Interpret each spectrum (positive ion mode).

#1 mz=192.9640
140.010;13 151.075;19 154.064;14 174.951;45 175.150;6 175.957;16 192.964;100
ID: Likely inorganic or metal-containing ion. Confidence 0.80. It comes off at 237 s.

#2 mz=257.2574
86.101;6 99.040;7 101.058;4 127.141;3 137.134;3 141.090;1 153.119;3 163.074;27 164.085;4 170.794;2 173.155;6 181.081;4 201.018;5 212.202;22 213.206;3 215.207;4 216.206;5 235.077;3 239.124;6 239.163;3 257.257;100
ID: Ion formula C15H33N2O+; adduct and structure open. This scan alone may not settle the call. It comes off at 242 s.

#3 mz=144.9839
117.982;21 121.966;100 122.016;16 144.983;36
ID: Ion formula probably C5H2N2NaS+. This scan alone may not settle the call. Much of the strong signal is not assigned to this ion. It comes off at 241 s.

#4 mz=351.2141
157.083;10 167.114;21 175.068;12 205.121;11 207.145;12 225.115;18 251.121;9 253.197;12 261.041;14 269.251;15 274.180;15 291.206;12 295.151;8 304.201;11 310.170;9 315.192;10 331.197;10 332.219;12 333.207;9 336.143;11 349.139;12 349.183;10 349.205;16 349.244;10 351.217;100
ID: Ion formula probably C20H31O5+. This scan alone may not settle the call. It comes off at 239 s.

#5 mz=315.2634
212.201;100(C13H26NO+ loss of C4H9NO2) 213.204;13 315.264;27(C17H35N2O3+ precursor)
ID: Tentatively 2-[3-(decanoylamino)propyl-dimethylazaniumyl]acetate, CCCCCCCCCC(=O)NCCC[N+](C)(C)CC(=O)[O-] (C17H34N2O3, [M+H]+). Confidence 0.68. It comes off at 240 s.
Ranked candidates for C17H34N2O3 [M+H]+: 2-[3-(decanoylamino)propyl-dimethylazaniumyl]acetate, CCCCCCCCCC(=O)NCCC[N+](C)(C)CC(=O)[O-] (0.68); something else (0.32)

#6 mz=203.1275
157.122;10(C9H17O2+ loss of CH2O2) 171.101;16(C9H15O3+ loss of CH4O) 203.128;100(C10H19O4+ precursor)
ID: Likely formula C10H18O4 ([M+H]+, ion C10H19O4+). This scan alone may not settle the call. Confidence 0.86. It comes off at 235 s.
Ranked candidates for C10H18O4 [M+H]+: COC(=O)CCCCCCCC(=O)O (0.31); something else (0.69)

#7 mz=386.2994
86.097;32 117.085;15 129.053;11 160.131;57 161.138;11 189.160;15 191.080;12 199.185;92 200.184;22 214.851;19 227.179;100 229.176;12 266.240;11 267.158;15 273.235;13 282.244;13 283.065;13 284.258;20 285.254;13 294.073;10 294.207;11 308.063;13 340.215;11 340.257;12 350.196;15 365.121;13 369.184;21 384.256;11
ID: Ion formula probably C20H40N3O4+. Much of the strong signal is not assigned to this ion. It comes off at 235 s.

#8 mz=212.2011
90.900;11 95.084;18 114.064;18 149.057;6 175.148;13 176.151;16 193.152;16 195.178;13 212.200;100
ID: Ion formula probably C13H26NO+. It comes off at 241 s.

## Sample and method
Organism: Homo sapiens
Instrument: maXis
Preparation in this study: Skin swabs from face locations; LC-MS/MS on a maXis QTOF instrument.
This injection: material: facial skin swab; treatment: Colgate facial cleanser; time: day 14, 4 hours after use
Study: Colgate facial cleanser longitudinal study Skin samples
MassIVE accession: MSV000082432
